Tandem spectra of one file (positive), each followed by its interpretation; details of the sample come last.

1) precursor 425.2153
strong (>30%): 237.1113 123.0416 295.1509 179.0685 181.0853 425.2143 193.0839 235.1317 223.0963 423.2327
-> C20H34NaO8+; most likely C20H34O8 as [M+Na]+. No structure assigned. (p = 0.90). Observed at 778 s.

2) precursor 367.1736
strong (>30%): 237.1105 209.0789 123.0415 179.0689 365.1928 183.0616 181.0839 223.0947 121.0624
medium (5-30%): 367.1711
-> Best ion formula, uncertain: C17H28NaO7+. The call may need more than this one scan. (p = 0.70). Observed at 779 s.

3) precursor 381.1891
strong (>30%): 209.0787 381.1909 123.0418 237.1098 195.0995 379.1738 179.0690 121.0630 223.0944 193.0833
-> C18H30NaO7+; most likely C18H30O7 as [M+Na]+. No structure assigned. A better scan would help confirm this. (p = 0.90). Observed at 779 s.

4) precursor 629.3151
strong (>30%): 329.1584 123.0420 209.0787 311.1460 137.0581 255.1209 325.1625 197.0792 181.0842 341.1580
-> Formula candidates: C29H50NaO13+ (score 0.11, explains 96%). Observed at 781 s.

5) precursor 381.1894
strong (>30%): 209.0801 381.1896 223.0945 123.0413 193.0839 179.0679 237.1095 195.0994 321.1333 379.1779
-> C18H30NaO7+; most likely C18H30O7 as [M+Na]+. No structure assigned. A better scan would help confirm this. (p = 0.90). Observed at 783 s.
Fragment ions: 381.1896 C18H30NaO7+ (precursor); 321.1333 C15H22NaO6+ (C3H8O lost)

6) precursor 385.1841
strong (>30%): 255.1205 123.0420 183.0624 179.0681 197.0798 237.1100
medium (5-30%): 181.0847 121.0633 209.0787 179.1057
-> Best ion formula, uncertain: C17H30NaO8+. (p = 0.60). Observed at 785 s.

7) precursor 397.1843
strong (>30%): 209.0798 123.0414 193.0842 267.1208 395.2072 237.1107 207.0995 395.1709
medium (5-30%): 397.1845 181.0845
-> No confident match or formula. Observed at 787 s.

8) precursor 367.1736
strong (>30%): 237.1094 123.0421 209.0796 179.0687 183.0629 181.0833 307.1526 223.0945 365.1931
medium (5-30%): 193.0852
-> Best ion formula, uncertain: C17H28NaO7+. The call may need more than this one scan. (p = 0.70). Observed at 788 s.
Fragment ions: 307.1526 C15H24NaO5+ (C2H4O2 lost)

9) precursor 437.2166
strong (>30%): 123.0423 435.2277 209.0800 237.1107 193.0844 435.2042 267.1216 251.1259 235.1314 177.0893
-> Best ion formula, uncertain: C21H34NaO8+. This ion alone may not settle the call. (p = 0.76). Observed at 789 s.

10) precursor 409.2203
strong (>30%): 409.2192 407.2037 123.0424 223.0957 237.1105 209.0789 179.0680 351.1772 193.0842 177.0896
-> Best ion formula, uncertain: C20H34NaO7+. (p = 0.51). Observed at 790 s.

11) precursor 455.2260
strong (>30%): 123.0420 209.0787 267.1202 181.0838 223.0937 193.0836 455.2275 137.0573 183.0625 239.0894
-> C21H36NaO9+; most likely C21H36O9 as [M+Na]+. No structure assigned. A better scan would help confirm this. (p = 0.85). Observed at 790 s.
Fragment ions: 223.0937 C10H16NaO4+

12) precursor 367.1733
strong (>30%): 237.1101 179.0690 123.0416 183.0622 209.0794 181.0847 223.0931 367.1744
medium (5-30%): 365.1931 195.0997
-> Best ion formula, uncertain: C17H28NaO7+. The call may need more than this one scan. (p = 0.70). Observed at 791 s.
Fragment ions: 367.1744 C17H28NaO7+ (precursor); 223.0931 C10H16NaO4+ (C7H12O3 lost)

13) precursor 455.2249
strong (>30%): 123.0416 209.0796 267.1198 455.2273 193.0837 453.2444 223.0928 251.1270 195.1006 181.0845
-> C21H36NaO9+; most likely C21H36O9 as [M+Na]+. No structure assigned. (p = 0.89). Observed at 793 s.
Fragment ions: 455.2273 C21H36NaO9+ (precursor); 223.0928 C10H16NaO4+

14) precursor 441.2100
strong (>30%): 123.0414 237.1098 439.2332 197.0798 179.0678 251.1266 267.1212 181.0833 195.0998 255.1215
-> Unassigned. Observed at 795 s.

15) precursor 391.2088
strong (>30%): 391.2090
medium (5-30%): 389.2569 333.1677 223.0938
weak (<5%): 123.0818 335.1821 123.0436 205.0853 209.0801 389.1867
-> Best ion formula, uncertain: C20H32NaO6+. (p = 0.52). Observed at 795 s.
Fragment ions: 391.2090 C20H32NaO6+ (precursor); 223.0938 C10H16NaO4+ (C10H16O2 lost)

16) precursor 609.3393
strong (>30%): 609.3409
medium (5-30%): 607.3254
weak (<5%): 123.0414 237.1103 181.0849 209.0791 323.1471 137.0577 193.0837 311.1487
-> Formula candidates: C34H50NaO8+ (score 0.11, explains 100%). Observed at 796 s.

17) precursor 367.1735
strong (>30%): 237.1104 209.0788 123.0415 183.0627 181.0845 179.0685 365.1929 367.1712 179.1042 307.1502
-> Best ion formula, uncertain: C17H28NaO7+. The call may need more than this one scan. (p = 0.70). Observed at 796 s.
Fragment ions: 367.1712 C17H28NaO7+ (precursor); 307.1502 C15H24NaO5+ (C2H4O2 lost)

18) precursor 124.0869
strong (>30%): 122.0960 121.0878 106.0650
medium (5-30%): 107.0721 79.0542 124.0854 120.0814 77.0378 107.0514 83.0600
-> Best ion formula, uncertain: C6H10N3+. Possibly formed in the source. Some main peaks are unassigned, so the spectrum may be mixed. Observed at 801 s.

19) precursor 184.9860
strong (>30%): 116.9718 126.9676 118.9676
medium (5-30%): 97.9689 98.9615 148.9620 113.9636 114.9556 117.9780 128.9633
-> Reads as inorganic or metal-containing ion. (p = 0.80). Observed at 803 s.

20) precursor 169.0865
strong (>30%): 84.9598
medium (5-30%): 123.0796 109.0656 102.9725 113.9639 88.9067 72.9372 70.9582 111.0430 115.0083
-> Best ion formula, uncertain: C9H13O3+. The call may need more than this one scan. Some main peaks are unassigned, so the spectrum may be mixed. Observed at 809 s.

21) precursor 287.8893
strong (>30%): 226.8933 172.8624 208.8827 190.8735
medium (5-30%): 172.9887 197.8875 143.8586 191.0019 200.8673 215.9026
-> Reads as inorganic or metal-containing ion. (p = 0.80). Observed at 813 s.

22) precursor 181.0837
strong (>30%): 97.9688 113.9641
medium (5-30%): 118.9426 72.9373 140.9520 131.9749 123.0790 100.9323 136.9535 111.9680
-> Reads as inorganic or metal-containing ion. (p = 0.80). Observed at 822 s.

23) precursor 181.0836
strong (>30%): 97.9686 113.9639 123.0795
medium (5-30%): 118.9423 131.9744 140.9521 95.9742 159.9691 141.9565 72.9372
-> Reads as inorganic or metal-containing ion. (p = 0.80). Observed at 835 s.

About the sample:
Source: Homo sapiens
MS platform: maXis
Preparation in this study: Dry fecal swabs extracted with 90% ethanol, resuspended in 50% methanol; internal standards sulfonamides; C18 reverse-phase UHPLC, Bruker maXis Impact HD, positive ESI.
Study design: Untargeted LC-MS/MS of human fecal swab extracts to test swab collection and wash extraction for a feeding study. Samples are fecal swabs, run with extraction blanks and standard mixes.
Sample metadata: run type: standard; extract: 90% ethanol, resuspended in 50% methanol; method: C18 RP-UHPLC, positive ESI, Bruker maXis Impact HD
Study: feeding study
Tags: human, fecal, swab wash test
